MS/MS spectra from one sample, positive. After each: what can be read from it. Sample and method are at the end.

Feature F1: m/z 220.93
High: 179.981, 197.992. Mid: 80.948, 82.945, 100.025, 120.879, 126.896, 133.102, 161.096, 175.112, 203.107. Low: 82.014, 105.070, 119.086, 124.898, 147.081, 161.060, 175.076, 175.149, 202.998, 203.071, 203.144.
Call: Reads as inorganic or metal-containing ion. This scan alone may not settle the call. RT 36 s.

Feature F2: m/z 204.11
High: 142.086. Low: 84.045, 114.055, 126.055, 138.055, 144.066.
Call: By mass alone: 144.066 C6H10NO3+, 142.086 C7H12NO2+. RT 39 s.

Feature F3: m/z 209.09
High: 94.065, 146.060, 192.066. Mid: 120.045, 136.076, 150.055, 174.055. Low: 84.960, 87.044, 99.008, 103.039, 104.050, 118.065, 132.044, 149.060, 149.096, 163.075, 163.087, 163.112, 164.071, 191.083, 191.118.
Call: By mass alone: 99.008 C4H3O3+, 94.065 C6H8N+, 87.044 C4H7O2+. RT 84 s.

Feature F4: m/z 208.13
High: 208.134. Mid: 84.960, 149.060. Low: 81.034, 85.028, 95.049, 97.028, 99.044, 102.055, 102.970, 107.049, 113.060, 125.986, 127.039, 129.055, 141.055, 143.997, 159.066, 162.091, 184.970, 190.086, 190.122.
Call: By mass alone: 113.060 C6H9O2+, 102.055 C4H8NO2+, 99.044 C5H7O2+, 85.028 C4H5O2+. RT 86 s.

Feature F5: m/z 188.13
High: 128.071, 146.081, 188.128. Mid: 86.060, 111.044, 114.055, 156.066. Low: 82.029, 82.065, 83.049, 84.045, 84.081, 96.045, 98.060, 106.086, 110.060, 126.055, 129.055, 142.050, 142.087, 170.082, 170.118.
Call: By mass alone: 146.081 C6H12NO3+, 128.071 C6H10NO2+, 114.055 C5H8NO2+, 86.060 C4H8NO+, 84.045 C4H6NO+, 83.049 C5H7O+. RT 87 s.

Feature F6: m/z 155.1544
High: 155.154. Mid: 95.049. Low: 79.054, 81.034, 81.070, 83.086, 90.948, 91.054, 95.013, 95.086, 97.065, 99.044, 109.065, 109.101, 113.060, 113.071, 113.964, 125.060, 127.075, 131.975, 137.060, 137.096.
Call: By mass alone: 109.101 C8H13+, 95.086 C7H11+, 83.086 C6H11+, 81.070 C6H9+. RT 106 s.

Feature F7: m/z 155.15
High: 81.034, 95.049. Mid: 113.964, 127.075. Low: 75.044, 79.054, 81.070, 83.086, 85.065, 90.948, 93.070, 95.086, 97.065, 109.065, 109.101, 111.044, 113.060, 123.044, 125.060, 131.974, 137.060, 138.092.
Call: No confident match or formula. RT 116 s.

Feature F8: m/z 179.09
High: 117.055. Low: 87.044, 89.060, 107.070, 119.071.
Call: By mass alone: 117.055 C5H9O3+, 89.060 C4H9O2+, 87.044 C4H7O2+. RT 120 s.

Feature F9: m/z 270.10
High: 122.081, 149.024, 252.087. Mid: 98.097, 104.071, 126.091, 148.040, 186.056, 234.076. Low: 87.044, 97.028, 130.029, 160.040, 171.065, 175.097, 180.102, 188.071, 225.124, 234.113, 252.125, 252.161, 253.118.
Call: By mass alone: 126.091 C7H12NO+, 122.081 C4H12NO3+, 104.071 C4H10NO2+, 98.097 C6H12N+, 97.028 C5H5O2+, 87.044 C4H7O2+. RT 122 s.

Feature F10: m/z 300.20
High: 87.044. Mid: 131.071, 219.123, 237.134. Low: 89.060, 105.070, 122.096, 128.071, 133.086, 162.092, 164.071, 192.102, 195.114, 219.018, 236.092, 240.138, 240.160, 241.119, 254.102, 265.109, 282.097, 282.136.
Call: By mass alone: 87.044 C4H7O2+. RT 128 s.

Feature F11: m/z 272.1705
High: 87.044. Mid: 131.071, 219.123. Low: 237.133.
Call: No annotation. RT 130 s.

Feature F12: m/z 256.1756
High: 89.060, 133.086, 239.149. Low: 151.097, 177.112, 195.123.
Call: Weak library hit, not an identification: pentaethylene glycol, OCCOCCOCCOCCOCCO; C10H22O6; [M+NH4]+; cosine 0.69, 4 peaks. RT 134 s.

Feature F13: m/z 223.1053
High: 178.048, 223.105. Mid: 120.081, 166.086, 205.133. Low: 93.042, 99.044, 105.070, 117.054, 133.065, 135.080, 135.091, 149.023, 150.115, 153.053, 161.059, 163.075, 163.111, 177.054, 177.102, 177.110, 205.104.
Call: Unknown. RT 146 s.

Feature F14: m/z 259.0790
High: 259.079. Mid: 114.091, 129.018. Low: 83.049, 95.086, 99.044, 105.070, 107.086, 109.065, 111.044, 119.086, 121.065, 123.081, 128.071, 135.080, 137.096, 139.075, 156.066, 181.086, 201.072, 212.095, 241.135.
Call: By mass alone: 156.066 C7H10NO3+, 135.080 C9H11O+, 128.071 C6H10NO2+, 121.065 C8H9O+, 119.086 C9H11+, 109.065 C7H9O+, 107.086 C8H11+, 105.070 C8H9+, 99.044 C5H7O2+, 95.086 C7H11+, 83.049 C5H7O+. RT 177 s.

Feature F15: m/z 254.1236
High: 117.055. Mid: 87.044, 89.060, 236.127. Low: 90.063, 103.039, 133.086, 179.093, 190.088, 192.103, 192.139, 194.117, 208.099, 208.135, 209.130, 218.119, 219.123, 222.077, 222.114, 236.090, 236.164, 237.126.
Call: By mass alone: 133.086 C6H13O3+, 117.055 C5H9O3+, 103.039 C4H7O3+, 89.060 C4H9O2+, 87.044 C4H7O2+. RT 177 s.

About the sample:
Source given for the study: environmental samples
MS platform: Q Exactive
Preparation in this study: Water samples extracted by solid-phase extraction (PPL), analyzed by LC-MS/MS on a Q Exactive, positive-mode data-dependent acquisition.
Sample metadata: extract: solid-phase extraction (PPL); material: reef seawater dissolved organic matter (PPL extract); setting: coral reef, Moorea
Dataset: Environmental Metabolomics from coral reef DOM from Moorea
Tags: DOM, Coral Reef, Moorea, Diossolved Organic Matter, Environmental Metabolomics
